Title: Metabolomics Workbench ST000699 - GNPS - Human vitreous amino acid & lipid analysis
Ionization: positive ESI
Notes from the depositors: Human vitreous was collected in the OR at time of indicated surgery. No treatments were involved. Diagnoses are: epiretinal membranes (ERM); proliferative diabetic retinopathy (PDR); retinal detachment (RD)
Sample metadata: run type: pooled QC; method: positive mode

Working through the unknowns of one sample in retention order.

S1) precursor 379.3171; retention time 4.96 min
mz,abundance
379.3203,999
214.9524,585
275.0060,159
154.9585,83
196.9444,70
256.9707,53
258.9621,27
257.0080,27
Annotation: Ion formula probably C22H44NaO3+. Another ion of the same compound would help confirm this.

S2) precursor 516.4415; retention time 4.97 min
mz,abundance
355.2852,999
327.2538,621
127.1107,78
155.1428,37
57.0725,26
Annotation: Tentative formulas, best first: C33H58NO3+ (score 0.57, explains 79%). The first would be C33H57NO3 as [M+H]+.

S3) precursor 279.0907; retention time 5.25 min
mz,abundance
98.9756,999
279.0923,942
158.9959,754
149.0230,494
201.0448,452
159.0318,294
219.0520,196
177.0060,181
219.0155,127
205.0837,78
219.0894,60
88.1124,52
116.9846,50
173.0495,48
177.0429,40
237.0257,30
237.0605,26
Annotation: Reads as metal adduct ion. Confidence 0.56.

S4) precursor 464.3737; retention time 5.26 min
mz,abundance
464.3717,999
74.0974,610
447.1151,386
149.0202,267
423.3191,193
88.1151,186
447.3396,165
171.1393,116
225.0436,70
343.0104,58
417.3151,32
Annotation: Ion formula probably C28H50NO4+.

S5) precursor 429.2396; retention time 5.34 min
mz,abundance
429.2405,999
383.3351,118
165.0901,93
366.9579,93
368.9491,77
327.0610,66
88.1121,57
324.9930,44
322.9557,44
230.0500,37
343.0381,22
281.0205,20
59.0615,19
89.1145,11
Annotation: Small ions: 88.1121 C5H14N+, 59.0615 C2H7N2+.

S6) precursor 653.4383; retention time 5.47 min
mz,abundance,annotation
653.4383,999,C40H61O7+ (precursor)
119.0861,325,C9H11+
119.0993,80,
262.9833,67,
91.0588,35,
253.1499,29,
Annotation: Ion formula probably C40H61O7+. Another ion of the same compound would help confirm this. Confidence 0.60.

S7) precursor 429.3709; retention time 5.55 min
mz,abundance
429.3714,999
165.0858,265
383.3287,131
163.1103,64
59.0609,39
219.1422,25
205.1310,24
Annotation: Ion formula probably C29H49O2+. This spectrum alone may not be enough to confirm it.

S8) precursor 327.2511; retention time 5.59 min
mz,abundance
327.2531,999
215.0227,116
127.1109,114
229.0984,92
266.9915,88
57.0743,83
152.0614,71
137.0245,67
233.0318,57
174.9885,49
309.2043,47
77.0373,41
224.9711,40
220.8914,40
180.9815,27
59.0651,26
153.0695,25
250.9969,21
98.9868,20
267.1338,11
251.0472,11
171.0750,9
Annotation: Ion formula probably C19H35O4+. This scan alone may not settle the call.

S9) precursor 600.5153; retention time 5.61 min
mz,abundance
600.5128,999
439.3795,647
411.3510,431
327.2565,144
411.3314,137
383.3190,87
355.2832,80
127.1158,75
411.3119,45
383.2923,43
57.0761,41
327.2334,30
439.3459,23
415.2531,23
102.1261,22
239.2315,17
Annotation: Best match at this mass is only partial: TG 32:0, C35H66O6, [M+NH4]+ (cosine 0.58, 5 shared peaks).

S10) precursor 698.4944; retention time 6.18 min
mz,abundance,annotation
681.4706,999,C42H65O7+ (loss of NH3)
698.4962,429,C42H68NO7+ (precursor)
119.0858,210,C9H11+
547.3984,44,C33H55O6+
413.3273,26,
Annotation: Ion formula probably C42H68NO7+. Confidence 0.58.
Structure candidates for C42H64O7 [M+NH4]+, most likely first: 14% CCCCCCCCCCCCCCCCCC(=O)OCC(O)C1OC(c2ccc(C)c(C)c2)OC2COC(c3ccc(C)c(C)c3)OC21; 86% something else

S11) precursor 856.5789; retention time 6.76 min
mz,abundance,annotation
856.5826,999,C48H84NNaO8P+ (precursor)
673.5143,137,
797.5008,112,
797.5386,51,C45H77NNaO7P+•
761.4985,15,
853.8810,12,
821.6030,12,
414.2731,11,C20H42NNaO4P+
413.2613,10,
521.3676,9,
791.5642,8,C46H80O8P+ (loss of C2H4NNa)
754.3066,7,
465.3136,6,
Annotation: A weak lead: PC 40:6, C48H84NO8P, [M+Na]+. This scan alone may not settle the call. Confidence 0.70.

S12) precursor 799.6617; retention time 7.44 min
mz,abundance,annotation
799.6658,999,C46H92N2O6P+ (precursor)
184.0733,210,C5H15NO4P+
391.2847,122,
392.2883,113,
149.0233,39,C8H5O3+
167.0350,14,
279.1590,10,
781.6672,8,
262.1511,5,
219.1736,5,
124.9993,5,
409.3122,5,
Annotation: Likely the lipid SM 41:2;O2 (C46H91N2O6P, [M+H]+). Confidence 0.89.

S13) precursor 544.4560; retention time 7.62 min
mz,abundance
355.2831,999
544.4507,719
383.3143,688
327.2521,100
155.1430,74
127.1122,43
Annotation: Tentative formulas, best first: C31H62NO6+ (score 0.87, explains 86%). If C31H62NO6+: assigned ions: 383.3143 C23H43O4+, 355.2831 C21H39O4+, 327.2521 C19H35O4+, 155.1430 C10H19O+, 127.1122 C8H15O+. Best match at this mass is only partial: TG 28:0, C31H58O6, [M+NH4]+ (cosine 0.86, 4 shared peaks).

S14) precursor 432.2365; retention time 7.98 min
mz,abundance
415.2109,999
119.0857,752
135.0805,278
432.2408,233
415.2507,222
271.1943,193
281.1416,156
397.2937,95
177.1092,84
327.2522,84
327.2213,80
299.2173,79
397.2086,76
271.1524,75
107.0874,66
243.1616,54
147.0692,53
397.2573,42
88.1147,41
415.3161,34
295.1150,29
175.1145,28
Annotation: Neutral losses: NH3 to 415.2109. Small ions: 119.0857 C9H11+. Tentative formulas, best first: C25H32F2NO3+ (score 0.15, explains 73%). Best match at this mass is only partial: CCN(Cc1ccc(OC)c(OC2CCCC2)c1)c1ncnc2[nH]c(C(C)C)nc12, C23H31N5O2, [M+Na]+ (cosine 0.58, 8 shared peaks).

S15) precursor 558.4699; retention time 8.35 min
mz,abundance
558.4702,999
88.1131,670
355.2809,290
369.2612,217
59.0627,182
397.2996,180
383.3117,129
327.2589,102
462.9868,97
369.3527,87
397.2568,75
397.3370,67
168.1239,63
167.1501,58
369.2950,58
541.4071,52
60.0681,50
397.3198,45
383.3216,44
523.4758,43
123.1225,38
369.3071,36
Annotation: Small ions: 168.1239 C7H14N5+, 88.1131 C5H14N+.

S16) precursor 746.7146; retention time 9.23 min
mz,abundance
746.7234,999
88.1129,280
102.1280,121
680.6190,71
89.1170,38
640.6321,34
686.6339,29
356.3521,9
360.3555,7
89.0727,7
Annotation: Small ions: 102.1280 C6H16N+, 88.1129 C5H14N+.

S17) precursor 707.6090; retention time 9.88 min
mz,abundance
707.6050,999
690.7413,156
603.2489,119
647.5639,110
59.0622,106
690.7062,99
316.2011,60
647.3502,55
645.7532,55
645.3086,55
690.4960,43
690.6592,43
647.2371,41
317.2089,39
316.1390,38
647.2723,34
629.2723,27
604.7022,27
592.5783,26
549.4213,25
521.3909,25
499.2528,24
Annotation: Ion formula probably C46H79N2O3+. Another ion of the same compound would help confirm this.

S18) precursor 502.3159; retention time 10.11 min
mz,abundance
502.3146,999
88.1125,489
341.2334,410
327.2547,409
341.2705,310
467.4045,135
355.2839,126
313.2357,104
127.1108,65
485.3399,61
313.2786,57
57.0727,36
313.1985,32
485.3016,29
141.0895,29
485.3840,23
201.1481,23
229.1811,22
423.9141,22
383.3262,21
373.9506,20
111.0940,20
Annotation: Tentative formulas, best first: C29H44NO6+ (score 0.59, explains 68%). If C29H44NO6+: fragments: 355.2839 C21H39O4+, 341.2705 C20H37O4+, 341.2334 C19H33O5+, 327.2547 C19H35O4+, 313.2357 C18H33O4+, 229.1811 C13H25O3+, 201.1481 C11H21O3+, 127.1108 C8H15O+.

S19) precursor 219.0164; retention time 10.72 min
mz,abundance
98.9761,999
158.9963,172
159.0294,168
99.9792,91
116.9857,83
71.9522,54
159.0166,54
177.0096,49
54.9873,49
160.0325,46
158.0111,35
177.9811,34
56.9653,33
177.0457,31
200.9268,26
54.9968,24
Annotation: Reads as calcium adduct ion (CaC4H9N3O5+). Confidence 0.62.

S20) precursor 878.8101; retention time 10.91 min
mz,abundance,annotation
878.8189,999,C55H108NO6+ (precursor)
871.7697,680,
579.5328,421,C37H71O4+
577.5187,338,C37H69O4+
605.5519,317,C39H73O4+
601.5142,161,
488.3964,138,C27H54NO6+
327.2565,60,
868.9656,58,
391.2908,50,
607.5606,21,
578.5154,20,
605.3694,17,
604.5468,17,
583.5811,16,
551.5180,16,
493.4145,15,
Annotation: Ion formula probably C55H108NO6+. Confidence 0.64.

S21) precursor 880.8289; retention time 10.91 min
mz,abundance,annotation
880.8339,999,C55H110NO6+ (precursor)
579.5341,686,C37H71O4+
607.5663,439,C39H75O4+
Annotation: Ion C55H110NO6+, likely [M+NH4]+ of C55H106O6; structure open. Confidence 0.81.

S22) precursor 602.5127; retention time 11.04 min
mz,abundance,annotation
602.5166,999,C38H68NO4+ (precursor)
88.1131,745,C5H14N+
483.3549,69,
412.3399,58,C24H46NO4+
102.1279,57,C6H16N+
383.3105,49,
329.2598,45,
385.3211,44,
440.3785,42,
411.3430,38,
441.3841,32,
413.3549,31,
217.1177,30,
356.2926,28,
103.1317,28,
328.2628,27,
537.2518,26,
413.2832,25,
384.3253,25,
455.3417,24,
542.3661,23,
525.2117,23,
Annotation: Ion formula probably C38H68NO4+. Confidence 0.57.
